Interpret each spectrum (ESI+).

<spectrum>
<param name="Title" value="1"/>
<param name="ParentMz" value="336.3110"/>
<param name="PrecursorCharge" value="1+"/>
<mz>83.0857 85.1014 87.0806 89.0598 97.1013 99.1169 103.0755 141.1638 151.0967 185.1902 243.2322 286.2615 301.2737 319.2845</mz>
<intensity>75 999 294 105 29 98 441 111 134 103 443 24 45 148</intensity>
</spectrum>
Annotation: [M+NH4]+ of C18H38O4; a weak lead is Triethylene Glycol Monododecyl Ether, CCCCCCCCCCCCOCCOCCOCCO or something close to it. Class: Organooxygen compounds. Retention time: 658 s.
Assigned peaks: 83.0857: C6H11+; 85.1014: C6H13+; 87.0806: C5H11O+; 99.1169: C7H15+; 103.0755: C5H11O2+; 141.1638: C10H21+; 151.0967: C6H15O4+; 243.2322: C15H31O2+; 301.2737: C18H37O3+; 319.2845: C18H39O4+

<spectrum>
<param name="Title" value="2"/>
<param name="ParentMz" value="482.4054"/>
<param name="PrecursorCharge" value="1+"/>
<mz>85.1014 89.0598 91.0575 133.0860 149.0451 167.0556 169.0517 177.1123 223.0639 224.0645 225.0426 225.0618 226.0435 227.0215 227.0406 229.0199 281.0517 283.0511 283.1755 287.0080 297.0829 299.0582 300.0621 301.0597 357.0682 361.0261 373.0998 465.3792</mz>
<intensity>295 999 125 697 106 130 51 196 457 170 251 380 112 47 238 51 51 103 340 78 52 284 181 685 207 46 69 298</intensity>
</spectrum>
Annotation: Ion C25H56NO7+, likely [M+NH4]+ of C25H52O7; structure open. Retention time: 658 s.

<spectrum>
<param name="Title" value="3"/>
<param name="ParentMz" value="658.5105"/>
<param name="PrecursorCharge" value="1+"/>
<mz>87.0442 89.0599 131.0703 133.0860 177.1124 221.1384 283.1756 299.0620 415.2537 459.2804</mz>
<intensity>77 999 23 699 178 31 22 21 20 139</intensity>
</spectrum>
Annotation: Ion C33H72NO11+, likely [M+NH4]+ of C33H68O11; structure open. Class: Organooxygen compounds. Retention time: 665 s.
Assigned peaks: 87.0442: C4H7O2+; 89.0599: C4H9O2+; 133.0860: C6H13O3+; 177.1124: C8H17O4+; 459.2804: C20H43O11+
Structure candidates for C33H68O11 [M+NH4]+, most likely first: C13-Alcohol-10-ethoxylate, CCCCCCCCCCCCCOCCOCCOCCOCCOCCOCCOCCOCCOCCOCCO (23%); CCCCCCCCCCCC(C)OCCOCCOCCOCCOCCOCCOCCOCCOCCOCCO (20%); CC(C)CCCCCCCCCCOCCOCCOCCOCCOCCOCCOCCOCCOCCOCCO (5%); none of these (52%)

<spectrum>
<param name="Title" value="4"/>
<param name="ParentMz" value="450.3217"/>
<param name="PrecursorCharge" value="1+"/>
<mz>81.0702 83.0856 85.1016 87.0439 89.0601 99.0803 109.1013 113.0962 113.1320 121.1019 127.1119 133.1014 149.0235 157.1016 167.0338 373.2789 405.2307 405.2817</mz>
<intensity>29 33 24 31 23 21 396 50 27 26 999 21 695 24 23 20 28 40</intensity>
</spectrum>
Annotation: Ion formula probably C26H44NO5+. Class: Benzene and substituted derivatives. Retention time: 665 s.
Assigned peaks: 109.1013: C8H13+; 113.0962: C7H13O+; 127.1119: C8H15O+; 149.0235: C8H5O3+

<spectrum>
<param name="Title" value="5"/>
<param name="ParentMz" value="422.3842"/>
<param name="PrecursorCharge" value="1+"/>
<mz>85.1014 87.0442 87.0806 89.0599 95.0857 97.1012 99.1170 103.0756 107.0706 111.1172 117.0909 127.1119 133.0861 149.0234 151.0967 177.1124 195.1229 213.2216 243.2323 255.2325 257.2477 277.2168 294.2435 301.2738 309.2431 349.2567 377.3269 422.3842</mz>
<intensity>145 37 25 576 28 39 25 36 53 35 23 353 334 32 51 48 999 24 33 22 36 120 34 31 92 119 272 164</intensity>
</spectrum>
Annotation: Ion C23H52NO5+, likely [M+NH4]+ of C23H48O5; structure open. Retention time: 670 s.
Assigned peaks: 85.1014: C6H13+; 107.0706: C4H11O3+; 127.1119: C8H15O+; 151.0967: C6H15O4+; 195.1229: C8H19O5+; 377.3269: C21H45O5+; 422.3842: precursor
Structure candidates for C23H48O5 [M+NH4]+, most likely first: 2-[2-[2-(2-pentadecoxyethoxy)ethoxy]ethoxy]ethanol, CCCCCCCCCCCCCCCOCCOCCOCCOCCO (52%); CC(C)CCCC(C)CCCC(C)CCOCCOCCOCCOCCO (5%); none of these (43%)

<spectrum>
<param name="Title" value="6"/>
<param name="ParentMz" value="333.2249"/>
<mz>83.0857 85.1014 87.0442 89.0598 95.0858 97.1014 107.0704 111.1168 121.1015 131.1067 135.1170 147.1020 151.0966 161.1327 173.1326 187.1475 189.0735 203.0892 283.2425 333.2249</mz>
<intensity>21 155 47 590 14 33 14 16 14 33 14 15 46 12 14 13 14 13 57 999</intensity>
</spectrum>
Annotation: By mass alone: 151.0966 C6H15O4+, 131.1067 C7H15O2+, 97.1014 C7H13+, 89.0598 C4H9O2+, 87.0442 C4H7O2+, 85.1014 C6H13+. Possible markers: 89.0598 (polyethylene glycol unit). No confident formula. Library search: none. Retention time: 670 s.

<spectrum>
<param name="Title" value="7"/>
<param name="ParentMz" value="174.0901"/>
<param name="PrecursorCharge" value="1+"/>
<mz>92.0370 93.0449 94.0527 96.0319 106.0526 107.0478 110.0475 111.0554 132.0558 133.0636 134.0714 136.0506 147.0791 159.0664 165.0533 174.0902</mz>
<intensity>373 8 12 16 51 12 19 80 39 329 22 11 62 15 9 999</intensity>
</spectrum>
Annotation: Mass differences fit HCN to 147.0791. By mass alone: 134.0714 C7H8N3+, 132.0558 C7H6N3+. No confident formula. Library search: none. Retention time: 671 s.

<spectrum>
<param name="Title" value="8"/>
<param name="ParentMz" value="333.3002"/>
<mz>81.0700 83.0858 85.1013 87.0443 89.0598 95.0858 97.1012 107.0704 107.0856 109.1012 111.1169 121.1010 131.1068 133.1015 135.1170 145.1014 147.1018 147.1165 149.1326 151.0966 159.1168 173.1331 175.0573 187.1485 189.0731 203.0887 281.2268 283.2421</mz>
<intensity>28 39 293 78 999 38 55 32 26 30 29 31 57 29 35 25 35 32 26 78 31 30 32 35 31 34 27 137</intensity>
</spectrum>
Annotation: [M+H]+ of C19H40O4; a weak lead is 2-[2-(2-tridecoxyethoxy)ethoxy]ethanol, CCCCCCCCCCCCCOCCOCCOCCO or something close to it. Class: Organooxygen compounds. Retention time: 671 s.
Assigned peaks: 85.1013: C6H13+; 87.0443: C4H7O2+; 97.1012: C7H13+; 131.1068: C7H15O2+; 151.0966: C6H15O4+
Structure candidates for C19H40O4 [M+H]+, most likely first: 2-[2-(2-tridecoxyethoxy)ethoxy]ethanol, CCCCCCCCCCCCCOCCOCCOCCO (18%); none of these (82%)

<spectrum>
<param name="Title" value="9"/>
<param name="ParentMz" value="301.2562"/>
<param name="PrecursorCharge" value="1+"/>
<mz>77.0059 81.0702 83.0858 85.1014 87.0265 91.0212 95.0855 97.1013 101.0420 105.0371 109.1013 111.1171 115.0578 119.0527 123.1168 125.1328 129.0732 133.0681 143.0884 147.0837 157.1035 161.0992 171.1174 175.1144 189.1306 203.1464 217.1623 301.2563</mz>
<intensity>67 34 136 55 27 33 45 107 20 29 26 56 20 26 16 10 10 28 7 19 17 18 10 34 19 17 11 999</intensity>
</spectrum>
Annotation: Ion C18H37OS+, likely [M+H]+ of C18H36OS; structure open. Retention time: 674 s.
Assigned peaks: 77.0059: C2H5OS+; 81.0702: C6H9+; 83.0858: C6H11+; 85.1014: C6H13+; 87.0265: C4H7S+; 91.0212: C3H7OS+; 95.0855: C7H11+; 97.1013: C7H13+; 101.0420: C5H9S+; 105.0371: C4H9OS+; 109.1013: C8H13+; 111.1171: C8H15+; 115.0578: C6H11S+; 119.0527: C5H11OS+; 123.1168: C9H15+; 125.1328: C9H17+; 129.0732: C7H13S+; 133.0681: C6H13OS+; 143.0884: C8H15S+; 147.0837: C7H15OS+; 161.0992: C8H17OS+; 175.1144: C9H19OS+; 189.1306: C10H21OS+; 203.1464: C11H23OS+; 217.1623: C12H25OS+; 301.2563: precursor

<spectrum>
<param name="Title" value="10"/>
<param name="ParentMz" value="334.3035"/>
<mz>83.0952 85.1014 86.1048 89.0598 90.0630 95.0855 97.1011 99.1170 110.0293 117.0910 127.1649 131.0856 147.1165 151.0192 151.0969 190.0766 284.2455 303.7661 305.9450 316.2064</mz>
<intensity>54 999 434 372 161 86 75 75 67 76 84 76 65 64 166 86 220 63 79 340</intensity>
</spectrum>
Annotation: [M+H]+ of C19H40O4; a weak lead is 2-[2-(2-tridecoxyethoxy)ethoxy]ethanol, CCCCCCCCCCCCCOCCOCCOCCO or something close to it. Class: Organooxygen compounds. What was isolated is the M+1 isotope of that ion. Retention time: 674 s.

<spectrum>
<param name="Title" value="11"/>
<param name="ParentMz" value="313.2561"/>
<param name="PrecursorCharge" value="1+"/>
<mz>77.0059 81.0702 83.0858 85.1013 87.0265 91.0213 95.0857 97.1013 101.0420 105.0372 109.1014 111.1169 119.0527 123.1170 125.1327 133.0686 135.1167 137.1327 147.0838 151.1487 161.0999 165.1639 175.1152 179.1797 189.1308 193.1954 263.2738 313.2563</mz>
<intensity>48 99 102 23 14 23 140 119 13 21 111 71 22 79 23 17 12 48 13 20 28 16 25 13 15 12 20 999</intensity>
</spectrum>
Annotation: Ion formula probably C19H37OS+. Retention time: 677 s.
Assigned peaks: 77.0059: C2H5OS+; 81.0702: C6H9+; 83.0858: C6H11+; 85.1013: C6H13+; 87.0265: C4H7S+; 91.0213: C3H7OS+; 95.0857: C7H11+; 97.1013: C7H13+; 101.0420: C5H9S+; 105.0372: C4H9OS+; 109.1014: C8H13+; 111.1169: C8H15+; 119.0527: C5H11OS+; 123.1170: C9H15+; 125.1327: C9H17+; 133.0686: C6H13OS+; 135.1167: C10H15+; 137.1327: C10H17+; 147.0838: C7H15OS+; 151.1487: C11H19+; 161.0999: C8H17OS+; 165.1639: C12H21+; 175.1152: C9H19OS+; 179.1797: C13H23+; 189.1308: C10H21OS+; 193.1954: C14H25+; 263.2738: C19H35+; 313.2563: precursor

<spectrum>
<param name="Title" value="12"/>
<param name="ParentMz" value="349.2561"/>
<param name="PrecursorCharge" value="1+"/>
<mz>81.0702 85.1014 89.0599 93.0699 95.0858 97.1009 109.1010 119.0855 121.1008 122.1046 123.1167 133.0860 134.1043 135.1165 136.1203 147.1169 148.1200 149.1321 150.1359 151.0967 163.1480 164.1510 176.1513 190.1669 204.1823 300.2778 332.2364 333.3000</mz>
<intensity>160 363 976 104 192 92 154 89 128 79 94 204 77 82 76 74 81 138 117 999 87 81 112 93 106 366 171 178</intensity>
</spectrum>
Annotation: By mass alone: 163.1480 C12H19+, 147.1169 C11H15+, 135.1165 C10H15+, 133.0860 C6H13O3+, 123.1167 C9H15+, 121.1008 C9H13+, 119.0855 C9H11+, 109.1010 C8H13+, 97.1009 C7H13+, 95.0858 C7H11+, 93.0699 C7H9+, 89.0599 C4H9O2+, 85.1014 C6H13+, 81.0702 C6H9+. Possible markers: 133.0860 (polyethylene glycol unit), 89.0599 (polyethylene glycol unit). No confident formula. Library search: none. Retention time: 677 s.

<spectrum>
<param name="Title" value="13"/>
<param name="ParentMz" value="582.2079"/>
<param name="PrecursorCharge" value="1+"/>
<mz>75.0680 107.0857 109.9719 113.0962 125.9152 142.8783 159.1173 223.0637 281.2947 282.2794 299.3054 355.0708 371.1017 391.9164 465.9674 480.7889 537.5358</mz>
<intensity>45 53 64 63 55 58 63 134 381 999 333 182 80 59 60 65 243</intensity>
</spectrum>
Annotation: Likely siloxane background ion. A better scan would help confirm this. Retention time: 679 s.

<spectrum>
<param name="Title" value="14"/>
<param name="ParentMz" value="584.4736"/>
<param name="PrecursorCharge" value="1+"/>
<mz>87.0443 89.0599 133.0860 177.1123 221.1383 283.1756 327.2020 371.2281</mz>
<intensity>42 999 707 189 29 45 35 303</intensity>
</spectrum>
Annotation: [M+NH4]+ of C30H62O9; a weak lead is CCCCCCCCCCCCCCOCCOCCOCCOCCOCCOCCOCCOCCO or something close to it. Retention time: 680 s.
Assigned peaks: 87.0443: C4H7O2+; 89.0599: C4H9O2+; 133.0860: C6H13O3+; 177.1123: C8H17O4+; 283.1756: C12H27O7+; 371.2281: C16H35O9+
Structure candidates for C30H62O9 [M+NH4]+, most likely first: CCCCCCCCCCCCCCOCCOCCOCCOCCOCCOCCOCCOCCO (60%); none of these (40%)

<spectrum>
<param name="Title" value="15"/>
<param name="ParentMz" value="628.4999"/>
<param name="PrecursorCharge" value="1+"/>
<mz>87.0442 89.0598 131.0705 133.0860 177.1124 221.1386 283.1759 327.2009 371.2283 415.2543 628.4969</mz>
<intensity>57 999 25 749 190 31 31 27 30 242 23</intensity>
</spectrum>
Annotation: [M+NH4]+ of C32H66O10; a weak lead is CCCCCCCCCCCCCCOCCOCCOCCOCCOCCOCCOCCOCCOCCO or something close to it. Retention time: 680 s.
Assigned peaks: 87.0442: C4H7O2+; 89.0598: C4H9O2+; 133.0860: C6H13O3+; 177.1124: C8H17O4+; 415.2543: C18H39O10+; 628.4969: precursor
Structure candidates for C32H66O10 [M+NH4]+, most likely first: CCCCCCCCCCCCCCOCCOCCOCCOCCOCCOCCOCCOCCOCCO (66%); none of these (34%)

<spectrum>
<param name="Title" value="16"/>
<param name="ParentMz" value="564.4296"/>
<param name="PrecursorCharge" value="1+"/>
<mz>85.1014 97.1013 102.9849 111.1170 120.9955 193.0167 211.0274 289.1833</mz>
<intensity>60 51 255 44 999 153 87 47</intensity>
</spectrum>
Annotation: Ion C30H62NO6S+, likely [M+NH4]+ of C30H58O6S; structure open. Retention time: 680 s.
Assigned peaks: 85.1014: C6H13+; 97.1013: C7H13+; 102.9849: C3H3O2S+; 111.1170: C8H15+; 120.9955: C3H5O3S+; 193.0167: C6H9O5S+; 211.0274: C6H11O6S+; 289.1833: C15H29O3S+
Structure candidates for C30H58O6S [M+NH4]+, most likely first: Propanoic acid, 3,3'-sulfonylbis-, didodecyl ester, CCCCCCCCCCCCOC(=O)CCS(=O)(=O)CCC(=O)OCCCCCCCCCCCC (46%); none of these (54%)

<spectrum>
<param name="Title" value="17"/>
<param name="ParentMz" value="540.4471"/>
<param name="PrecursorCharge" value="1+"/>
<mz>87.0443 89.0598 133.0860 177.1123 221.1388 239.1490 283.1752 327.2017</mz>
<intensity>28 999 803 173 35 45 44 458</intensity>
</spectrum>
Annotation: [M+NH4]+ of C28H58O8; a weak lead is CCCCCCCCCCCCCCOCCOCCOCCOCCOCCOCCOCCO or something close to it. Class: Organooxygen compounds. Retention time: 681 s.
Assigned peaks: 239.1490: C10H23O6+; 283.1752: C12H27O7+; 327.2017: C14H31O8+
Structure candidates for C28H58O8 [M+NH4]+, most likely first: CCCCCCCCCCCCCCOCCOCCOCCOCCOCCOCCOCCO (61%); none of these (39%)

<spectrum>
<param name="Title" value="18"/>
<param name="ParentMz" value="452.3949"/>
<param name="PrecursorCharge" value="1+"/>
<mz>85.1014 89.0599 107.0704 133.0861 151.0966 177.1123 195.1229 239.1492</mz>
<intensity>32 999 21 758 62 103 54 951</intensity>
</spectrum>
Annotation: Likely CCCCCCCCCCCCCCOCCOCCOCCOCCOCCO or a close isomer (C24H50O6, [M+NH4]+). Class: Organooxygen compounds. Retention time: 682 s.
Assigned peaks: 151.0966: C6H15O4+; 195.1229: C8H19O5+; 239.1492: C10H23O6+
Structure candidates for C24H50O6 [M+NH4]+, most likely first: CCCCCCCCCCCCCCOCCOCCOCCOCCOCCO (75%); none of these (25%)

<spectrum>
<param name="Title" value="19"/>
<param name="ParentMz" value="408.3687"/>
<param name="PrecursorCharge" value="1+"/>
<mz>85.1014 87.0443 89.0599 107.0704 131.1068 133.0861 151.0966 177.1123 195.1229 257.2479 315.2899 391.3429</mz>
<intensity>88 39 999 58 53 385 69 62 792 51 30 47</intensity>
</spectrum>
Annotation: [M+NH4]+ of C22H46O5; a weak lead is 2-[2-[2-(2-tetradecoxyethoxy)ethoxy]ethoxy]ethanol, CCCCCCCCCCCCCCOCCOCCOCCOCCO or something close to it. Class: Organooxygen compounds. Retention time: 682 s.
Assigned peaks: 85.1014: C6H13+; 107.0704: C4H11O3+; 131.1068: C7H15O2+; 151.0966: C6H15O4+; 195.1229: C8H19O5+; 391.3429: C22H47O5+
Structure candidates for C22H46O5 [M+NH4]+, most likely first: 2-[2-[2-(2-tetradecoxyethoxy)ethoxy]ethoxy]ethanol, CCCCCCCCCCCCCCOCCOCCOCCOCCO (64%); none of these (36%)

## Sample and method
Source given for the study: environmental samples
Mass spectrometer: Q Exactive
Study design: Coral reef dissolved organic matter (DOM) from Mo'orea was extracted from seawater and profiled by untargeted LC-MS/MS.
Method: Q Exactive LC-MS/MS, PPL extract
Material: seawater DOM (PPL extract)
Setting: coral reef, Mo'orea
Dataset: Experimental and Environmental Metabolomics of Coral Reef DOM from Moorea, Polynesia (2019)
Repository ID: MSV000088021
